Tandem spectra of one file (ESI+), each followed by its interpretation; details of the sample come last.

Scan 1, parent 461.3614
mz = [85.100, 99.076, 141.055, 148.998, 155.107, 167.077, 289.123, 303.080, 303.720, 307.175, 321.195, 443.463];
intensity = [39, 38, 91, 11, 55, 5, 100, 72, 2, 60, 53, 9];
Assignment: Low-mass fragments fit 155.107 C9H15O2+, 85.100 C6H13+. Observed at 47.9 min.

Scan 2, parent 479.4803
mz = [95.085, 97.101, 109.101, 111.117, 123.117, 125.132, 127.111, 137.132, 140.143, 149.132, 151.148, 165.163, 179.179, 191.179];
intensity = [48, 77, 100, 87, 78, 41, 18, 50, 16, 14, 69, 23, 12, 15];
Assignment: Tentatively the lipid FA 32:1 (C32H62O2, [M+H]+). A better scan would help confirm this. (p = 0.54). Observed at 47.2 min.
Peak formulas, by exact mass: 95.085 = C7H11+; 97.101 = C7H13+; 109.101 = C8H13+; 111.117 = C8H15+; 123.117 = C9H15+; 125.132 = C9H17+; 127.111 = C8H15O+; 137.132 = C10H17+; 149.132 = C11H17+; 151.148 = C11H19+; 165.163 = C12H21+; 179.179 = C13H23+; 191.179 = C14H23+

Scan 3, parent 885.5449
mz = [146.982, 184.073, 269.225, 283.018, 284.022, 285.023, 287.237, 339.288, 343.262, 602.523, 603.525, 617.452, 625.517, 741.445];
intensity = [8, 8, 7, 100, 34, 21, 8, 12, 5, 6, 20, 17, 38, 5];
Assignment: Tentative composition C47H82O13P+. (p = 0.67). Observed at 46.5 min.
Peak formulas, by exact mass: 269.225 = C20H29+; 287.237 = C20H31O+; 339.288 = C21H39O3+; 343.262 = C23H35O2+; 617.452 = C34H66O7P+

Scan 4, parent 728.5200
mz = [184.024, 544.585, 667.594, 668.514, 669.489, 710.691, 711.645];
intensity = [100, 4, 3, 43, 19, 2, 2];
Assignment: Tentatively the lipid PC 32:3 (C40H74NO8P, [M+H]+). A better scan would help confirm this. (p = 0.67). Observed at 48.2 min.
Peak formulas, by exact mass: 184.024 = C7H6NO5+; 668.514 = C39H73O6P+•

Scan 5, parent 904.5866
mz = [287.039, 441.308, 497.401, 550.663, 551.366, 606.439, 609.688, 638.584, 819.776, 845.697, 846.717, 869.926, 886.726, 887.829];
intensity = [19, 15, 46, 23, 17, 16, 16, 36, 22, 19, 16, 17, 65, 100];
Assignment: Tentative composition C47H87NO13P+. Some main peaks are unassigned, so the spectrum may be mixed. Observed at 47.7 min.

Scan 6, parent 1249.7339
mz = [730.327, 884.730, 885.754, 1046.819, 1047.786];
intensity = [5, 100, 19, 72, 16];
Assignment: Tentatively CCCCCCCCCCCCCC=CC(O)C(COC1OC(CO)C(OC2OC(CO)C(OC3OC(CO)C(O)C(O)C3NC(C)=O)C(OC3OC(CO)C(O)C(O)C3O)C2O)C(O)C1O)NC(=O)CCCCCCCCCCCCCCC or a related isomer (C60H110N2O23, [M+Na]+). Class: Sphingolipids. A better scan would help confirm this. (p = 0.52). Observed at 47.4 min.
Peak formulas, by exact mass: 730.327 = C32H53NNaO16+

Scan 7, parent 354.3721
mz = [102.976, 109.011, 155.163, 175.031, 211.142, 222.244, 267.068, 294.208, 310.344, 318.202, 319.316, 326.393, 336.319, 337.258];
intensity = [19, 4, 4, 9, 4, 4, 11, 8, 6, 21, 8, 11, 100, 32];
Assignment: Tentative composition C23H48NO+. A better scan would help confirm this. Observed at 46.7 min.

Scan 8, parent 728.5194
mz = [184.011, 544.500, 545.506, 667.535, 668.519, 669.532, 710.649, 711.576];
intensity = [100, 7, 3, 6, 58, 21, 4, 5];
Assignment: Tentative composition C40H75NO8P+. A better scan would help confirm this. Some main peaks are unassigned, so the spectrum may be mixed. Observed at 47.2 min.

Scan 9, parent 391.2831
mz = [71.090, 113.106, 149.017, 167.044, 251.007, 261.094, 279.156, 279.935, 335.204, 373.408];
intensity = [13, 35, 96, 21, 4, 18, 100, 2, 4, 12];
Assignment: Tentative composition C24H39O4+. A better scan would help confirm this. Some main peaks are unassigned, so the spectrum may be mixed. Observed at 48.2 min.

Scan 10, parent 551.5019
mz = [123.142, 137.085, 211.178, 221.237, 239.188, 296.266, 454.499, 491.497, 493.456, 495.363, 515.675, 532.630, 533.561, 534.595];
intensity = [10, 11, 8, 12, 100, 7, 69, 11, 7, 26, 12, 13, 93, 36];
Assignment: The ion is C35H67O4+. A better scan would help confirm this. Observed at 48.1 min.

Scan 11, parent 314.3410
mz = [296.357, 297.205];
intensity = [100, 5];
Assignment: Tentative composition C20H44NO+. A better scan would help confirm this. Observed at 47.0 min.

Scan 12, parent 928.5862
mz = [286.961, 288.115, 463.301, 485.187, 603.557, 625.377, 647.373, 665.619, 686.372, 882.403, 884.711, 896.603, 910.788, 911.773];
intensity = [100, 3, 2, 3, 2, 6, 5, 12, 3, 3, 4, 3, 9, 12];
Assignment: Tentative composition C49H87NO13P+. A better scan would help confirm this. (p = 0.73). Observed at 46.5 min.
Peak formulas, by exact mass: 647.373 = C29H60O13P+; 665.619 = C46H81O2+

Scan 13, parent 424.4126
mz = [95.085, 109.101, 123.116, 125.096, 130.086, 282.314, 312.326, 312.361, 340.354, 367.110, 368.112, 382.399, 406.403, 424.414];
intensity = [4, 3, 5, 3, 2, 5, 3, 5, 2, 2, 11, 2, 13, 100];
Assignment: Tentative composition C27H54NO2+. This ion alone may not settle the call. (p = 0.79). Observed at 46.7 min.
Peak formulas, by exact mass: 95.085 = C7H11+; 109.101 = C8H13+; 123.116 = C9H15+; 125.096 = C8H13O+; 282.314 = C19H40N+; 312.326 = C20H42NO+; 312.361 = C21H46N+; 406.403 = C27H52NO+; 424.414 = C27H54NO2+ (precursor)

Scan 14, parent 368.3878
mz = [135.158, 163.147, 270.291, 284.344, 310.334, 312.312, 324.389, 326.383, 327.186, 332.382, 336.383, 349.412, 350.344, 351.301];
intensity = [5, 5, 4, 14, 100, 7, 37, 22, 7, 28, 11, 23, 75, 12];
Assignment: Tentative composition C24H50NO+. A better scan would help confirm this. Observed at 47.1 min.

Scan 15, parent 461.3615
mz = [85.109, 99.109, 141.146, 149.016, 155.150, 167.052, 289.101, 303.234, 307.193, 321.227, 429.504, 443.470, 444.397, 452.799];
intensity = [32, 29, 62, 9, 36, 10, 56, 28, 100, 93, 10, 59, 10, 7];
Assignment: The ion is C29H49O4+. A better scan would help confirm this. Some main peaks are unassigned, so the spectrum may be mixed. Observed at 46.8 min.

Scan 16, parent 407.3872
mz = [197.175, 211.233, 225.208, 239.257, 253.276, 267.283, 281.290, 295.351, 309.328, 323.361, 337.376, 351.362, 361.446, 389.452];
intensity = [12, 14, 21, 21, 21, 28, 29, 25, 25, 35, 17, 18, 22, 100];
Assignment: The ion is C27H51O2+. A better scan would help confirm this. Some main peaks are unassigned, so the spectrum may be mixed. Observed at 47.3 min.

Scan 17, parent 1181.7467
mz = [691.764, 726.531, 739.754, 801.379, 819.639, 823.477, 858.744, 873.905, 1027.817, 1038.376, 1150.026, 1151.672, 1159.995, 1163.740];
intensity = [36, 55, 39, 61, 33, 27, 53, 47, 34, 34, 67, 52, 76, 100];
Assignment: Tentative composition C59H109N2O21+. A better scan would help confirm this. Observed at 47.5 min.

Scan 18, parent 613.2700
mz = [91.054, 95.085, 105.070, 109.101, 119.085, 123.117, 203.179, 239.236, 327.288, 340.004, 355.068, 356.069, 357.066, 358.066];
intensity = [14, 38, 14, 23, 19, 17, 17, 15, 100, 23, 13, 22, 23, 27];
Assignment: Low-mass fragments fit 123.117 C9H15+, 119.085 C9H11+, 109.101 C8H13+, 105.070 C8H9+, 95.085 C7H11+, 91.054 C7H7+. Observed at 48.3 min.

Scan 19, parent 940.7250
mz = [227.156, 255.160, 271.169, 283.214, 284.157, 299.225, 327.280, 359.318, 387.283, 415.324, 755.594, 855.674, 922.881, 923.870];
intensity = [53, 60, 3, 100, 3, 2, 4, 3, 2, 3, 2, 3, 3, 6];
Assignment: The ion is C50H102NO14+. Class: Glycerolipids. A better scan would help confirm this. (p = 0.94). Observed at 48.3 min.
Peak formulas, by exact mass: 255.160 = C14H23O4+

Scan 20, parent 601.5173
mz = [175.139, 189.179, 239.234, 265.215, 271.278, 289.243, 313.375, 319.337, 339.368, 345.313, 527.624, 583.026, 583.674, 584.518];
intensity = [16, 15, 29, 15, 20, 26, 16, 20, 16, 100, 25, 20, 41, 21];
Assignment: The ion is C39H69O4+. A better scan would help confirm this. Observed at 47.0 min.

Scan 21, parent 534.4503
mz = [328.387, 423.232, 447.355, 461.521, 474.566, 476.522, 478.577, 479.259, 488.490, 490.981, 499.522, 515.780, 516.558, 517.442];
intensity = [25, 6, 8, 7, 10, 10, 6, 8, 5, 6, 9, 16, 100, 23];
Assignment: Tentative composition C33H60NO4+. A better scan would help confirm this. Some main peaks are unassigned, so the spectrum may be mixed. Observed at 47.0 min.

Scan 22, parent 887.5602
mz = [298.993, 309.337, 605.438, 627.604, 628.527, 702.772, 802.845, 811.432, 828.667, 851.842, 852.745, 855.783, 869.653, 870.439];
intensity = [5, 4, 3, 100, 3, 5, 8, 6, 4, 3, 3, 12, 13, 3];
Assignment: Likely formula C47H83O13P ([M+H]+, ion C47H84O13P+). A better scan would help confirm this. (p = 0.90). Observed at 48.0 min.
Peak formulas, by exact mass: 298.993 = C11H8O8P+; 627.604 = C43H79O2+

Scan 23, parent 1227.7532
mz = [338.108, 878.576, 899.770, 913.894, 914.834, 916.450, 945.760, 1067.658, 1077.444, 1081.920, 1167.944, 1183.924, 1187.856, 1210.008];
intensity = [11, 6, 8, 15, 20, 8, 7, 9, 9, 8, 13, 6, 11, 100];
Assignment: Tentative composition C60H111N2O23+. This ion alone may not settle the call. Some main peaks are unassigned, so the spectrum may be mixed. Observed at 47.3 min.

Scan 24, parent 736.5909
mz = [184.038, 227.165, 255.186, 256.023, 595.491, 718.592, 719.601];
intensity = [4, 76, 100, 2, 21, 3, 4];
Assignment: The ion is C40H82NO10+. A better scan would help confirm this. Some main peaks are unassigned, so the spectrum may be mixed. Observed at 47.3 min.

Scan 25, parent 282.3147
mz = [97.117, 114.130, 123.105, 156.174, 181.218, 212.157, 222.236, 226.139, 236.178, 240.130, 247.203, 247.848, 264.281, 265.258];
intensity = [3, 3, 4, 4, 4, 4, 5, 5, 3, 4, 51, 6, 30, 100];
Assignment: Tentative composition C19H40N+. Some main peaks are unassigned, so the spectrum may be mixed. Observed at 46.6 min.

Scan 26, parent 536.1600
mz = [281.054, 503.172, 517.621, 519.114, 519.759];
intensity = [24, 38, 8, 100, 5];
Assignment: Reads as siloxane background ion. A better scan would help confirm this. (p = 0.93). Observed at 46.8 min.

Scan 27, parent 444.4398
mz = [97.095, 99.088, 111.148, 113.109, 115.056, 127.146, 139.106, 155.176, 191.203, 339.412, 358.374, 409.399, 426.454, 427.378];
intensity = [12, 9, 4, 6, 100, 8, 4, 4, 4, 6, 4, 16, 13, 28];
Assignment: Tentative composition C27H58NO3+. Some main peaks are unassigned, so the spectrum may be mixed. Observed at 48.3 min.

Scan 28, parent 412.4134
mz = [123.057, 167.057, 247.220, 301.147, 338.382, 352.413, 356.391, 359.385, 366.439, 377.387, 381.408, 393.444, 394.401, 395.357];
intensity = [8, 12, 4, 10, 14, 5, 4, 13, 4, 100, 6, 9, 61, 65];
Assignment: Tentative composition C26H54NO2+. Some main peaks are unassigned, so the spectrum may be mixed. Observed at 46.9 min.

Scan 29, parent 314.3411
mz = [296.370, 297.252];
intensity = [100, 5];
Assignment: Tentative composition C20H44NO+. Observed at 48.1 min.

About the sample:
Species: Homo sapiens
MS platform: LTQ Orbitrap Velos
Sample metadata: time: 0 h; material: primary lung fibroblasts; treatment: mock infection (control); method: lipidomics LC-MS/MS, HSST3 column, positive mode
Dataset: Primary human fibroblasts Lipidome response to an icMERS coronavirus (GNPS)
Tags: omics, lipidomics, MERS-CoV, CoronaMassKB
